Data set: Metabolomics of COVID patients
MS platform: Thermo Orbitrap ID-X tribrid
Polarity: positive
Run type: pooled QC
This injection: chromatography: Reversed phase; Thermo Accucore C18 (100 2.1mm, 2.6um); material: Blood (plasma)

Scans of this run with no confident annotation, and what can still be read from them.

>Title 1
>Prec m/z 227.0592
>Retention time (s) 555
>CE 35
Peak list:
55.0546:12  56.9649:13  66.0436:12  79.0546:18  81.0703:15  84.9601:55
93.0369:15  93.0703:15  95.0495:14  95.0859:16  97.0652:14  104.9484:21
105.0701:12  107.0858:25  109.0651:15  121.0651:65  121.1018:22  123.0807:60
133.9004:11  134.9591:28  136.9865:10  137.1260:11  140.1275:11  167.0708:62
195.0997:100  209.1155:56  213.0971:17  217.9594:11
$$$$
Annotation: By mass alone: 123.0807 C8H11O+, 121.0651 C8H9O+, 109.0651 C7H9O+, 107.0858 C8H11+, 105.0701 C8H9+, 97.0652 C6H9O+, 95.0859 C7H11+, 95.0495 C6H7O+, 93.0703 C7H9+, 81.0703 C6H9+, 79.0546 C6H7+, 55.0546 C4H7+.

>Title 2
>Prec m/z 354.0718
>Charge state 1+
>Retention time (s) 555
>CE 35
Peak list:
80.0497:5  108.0446:5  110.0602:66(C6H8NO+)  126.0550:100(C6H8NO2+ from *c1[nH]ccc(=O)c1OC)  138.0551:58(C7H8NO2+ from *Cc1[nH]ccc(=O)c1OC)  156.0655:21
170.0271:64(C7H8NO2S+ from *SCc1[nH]ccc(=O)c1OC)  185.0521:30(C8H7F2N2O+ from *c1nc2ccc(OC(F)F)cc2[nH]1)  251.0086:5(C11H5F2N2OS+)  306.0684:4(C14H10F2N3O3+ (CH4S lost))  321.0921:7  354.0715:80(C15H14F2N3O3S+ precursor)
$$$$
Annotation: Likely 4'-O-Demethyl pantoprazole sulfide, COc1c(CSc2nc3ccc(OC(F)F)cc3[nH]2)[nH]ccc1=O (C15H13F2N3O3S, [M+H]+). Class: Benzimidazoles. (p = 0.71).
Ranked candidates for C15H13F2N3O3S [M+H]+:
- 4'-O-Demethyl pantoprazole sulfide, COc1c(CSc2nc3ccc(OC(F)F)cc3[nH]2)[nH]ccc1=O, p=71%
- none of these, p=29%

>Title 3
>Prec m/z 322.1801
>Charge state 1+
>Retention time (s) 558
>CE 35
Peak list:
60.0808:6(C3H10N+)  141.0697:100(C11H9+)
$$$$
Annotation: Best ion formula, uncertain: C21H24NO2+. Class: Naphthalenes. (p = 0.77)

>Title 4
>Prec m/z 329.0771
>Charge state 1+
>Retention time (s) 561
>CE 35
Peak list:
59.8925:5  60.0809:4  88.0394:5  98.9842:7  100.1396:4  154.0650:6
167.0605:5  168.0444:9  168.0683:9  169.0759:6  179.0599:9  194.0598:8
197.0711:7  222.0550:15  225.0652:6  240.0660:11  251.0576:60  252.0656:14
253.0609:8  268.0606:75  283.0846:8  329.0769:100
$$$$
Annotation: Candidate ion formulas, none certain: C16H13N2O6+ (score 0.82, explains 86%). The first would be C16H12N2O6 as [M+H]+. Assuming C16H13N2O6+: fragments: 268.0606 C15H10NO4+, 252.0656 C15H10NO3+, 240.0660 C14H10NO3+, 225.0652 C13H9N2O2+, 222.0550 C14H8NO2+, 197.0711 C12H9N2O+, 194.0598 C13H8NO+, 179.0599 C12H7N2+, 169.0759 C11H9N2+, 168.0444 C11H6NO+, 167.0605 C11H7N2+, 154.0650 C11H8N+, 88.0394 C3H6NO2+.

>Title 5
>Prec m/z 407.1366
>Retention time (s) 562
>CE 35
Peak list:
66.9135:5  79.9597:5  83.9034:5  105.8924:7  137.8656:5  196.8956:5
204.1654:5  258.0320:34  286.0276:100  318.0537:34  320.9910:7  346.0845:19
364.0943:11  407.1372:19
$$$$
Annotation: Likely Amlodipine metabolite M9, CCOC(=O)c1c(COCCN)nc(C)c(C(=O)OC)c1-c1ccccc1Cl (C20H23ClN2O5, [M+H]+).

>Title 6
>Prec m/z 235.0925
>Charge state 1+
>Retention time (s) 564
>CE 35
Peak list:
56.0496:63(C3H6N+)  74.0602:8(C3H8NO+)  86.0602:12(C4H8NO+)  88.0395:6(C3H6NO2+)  102.0550:100(C4H8NO2+ from *CCNCC(=O)O)  114.0550:7(C5H8NO2+)
132.0656:35(C5H10NO3+)  160.0604:27(C6H10NO4+ from *CCN(CC(=O)O)CC(=O)O)  189.0869:13(C7H13N2O4+ (CH2O2 lost))  217.0819:6(C8H13N2O5+ (H2O lost))  235.0924:11(C8H15N2O6+ precursor)
$$$$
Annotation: Likely Ethylenediaminetriacetic acid, O=C(O)CNCCN(CC(=O)O)CC(=O)O (C8H14N2O6, [M+H]+). Class: Carboxylic acids and derivatives. (p = 0.71).
Ranked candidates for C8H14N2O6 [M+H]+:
- Ethylenediaminetriacetic acid, O=C(O)CNCCN(CC(=O)O)CC(=O)O, p=71%
- none of these, p=29%

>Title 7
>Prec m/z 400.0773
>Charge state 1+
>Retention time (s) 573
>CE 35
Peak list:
65.0387:8(C5H5+)  92.0496:98(C6H6N+)  94.0653:4(C6H8N+)  107.0730:4  122.0600:49(C7H8NO+)  137.0470:5
138.0550:36(C7H8NO2+ from *c1nccc(OC)c1OC)  140.0706:24(C7H10NO2+ from *c1nccc(OC)c1OC)  152.0705:53(C8H10NO2+ from *Cc1nccc(OC)c1OC)  153.0782:4  168.0656:48  170.0812:23
184.0966:7  185.0520:31  198.0596:6  216.0325:12(C8H10NO4S+ from *S(=O)(=O)Cc1nccc(OC)c1OC)  274.0790:8(C14H10F2N3O+)  303.0810:10
304.0889:11(C15H12F2N3O2+ (CH4O3S lost))  321.0914:7  336.1151:27(C16H16F2N3O3+ (O2S lost))  400.0768:100(C16H16F2N3O5S+ precursor)
$$$$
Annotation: Likely COc1ccnc(CS(=O)(=O)c2nc3ccc(OC(F)F)cc3[nH]2)c1OC (C16H15F2N3O5S, [M+H]+). (p = 0.81).
Ranked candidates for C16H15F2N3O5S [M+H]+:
- COc1ccnc(CS(=O)(=O)c2nc3ccc(OC(F)F)cc3[nH]2)c1OC, p=81%
- none of these, p=19%

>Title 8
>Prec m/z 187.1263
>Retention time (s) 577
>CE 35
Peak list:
55.0544:20(C4H7+)  56.0496:10(C3H6N+)  60.9382:18  67.0544:13(C5H7+)  70.0653:16(C4H8N+)  77.9409:19
78.9488:19  81.0700:12(C6H9+)  83.0606:15(C4H7N2+)  83.0857:26(C6H11+)  85.0762:8(C4H9N2+)  88.0217:100(C3H6NS+ (C6H13N lost))
96.9594:8  97.0762:58(C5H9N2+ (C4H10S lost))  99.0035:8  102.0552:7  106.9437:52  108.9593:46
109.1012:9(C8H13+ (CH6N2S lost))  113.0190:19  120.9592:12  122.9748:9  124.9542:9  130.0501:13
140.9491:8  142.0739:16  154.9647:13  187.1264:16(C9H19N2S+ precursor)
$$$$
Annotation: [M+H]+ of C9H18N2S; best candidate, uncertain: 3-cyclohexyl-1,1-dimethylthiourea, CN(C)C(=S)NC1CCCCC1. This spectrum alone may not be enough to confirm it. (p = 0.51) The spectrum may be mixed.
Ranked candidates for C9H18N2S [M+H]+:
- 3-cyclohexyl-1,1-dimethylthiourea, CN(C)C(=S)NC1CCCCC1, p=51%
- none of these, p=49%
